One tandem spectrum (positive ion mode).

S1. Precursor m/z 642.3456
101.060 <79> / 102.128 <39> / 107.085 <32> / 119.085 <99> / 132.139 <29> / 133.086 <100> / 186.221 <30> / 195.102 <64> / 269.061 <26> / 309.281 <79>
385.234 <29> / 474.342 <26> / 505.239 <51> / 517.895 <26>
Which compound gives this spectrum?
Small ions: 133.086 C6H13O3+, 132.139 C7H18NO+, 119.085 C9H11+, 102.128 C6H16N+, 101.060 C5H9O2+. No formula scored well. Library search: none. Observed at 689 s.

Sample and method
Source: Homo sapiens
Mass spectrometer: LTQ Orbitrap Velos
Preparation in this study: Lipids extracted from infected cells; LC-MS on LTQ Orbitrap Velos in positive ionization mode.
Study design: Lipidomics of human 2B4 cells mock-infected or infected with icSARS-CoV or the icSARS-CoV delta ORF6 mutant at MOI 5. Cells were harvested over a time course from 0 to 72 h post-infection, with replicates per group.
Sample metadata: method: lipidomics, positive ionization, LTQ Orbitrap Velos; material: cells; strain: 2B4; time: 60 h post-infection; treatment: icSARS-CoV infection; dose: MOI 5
Data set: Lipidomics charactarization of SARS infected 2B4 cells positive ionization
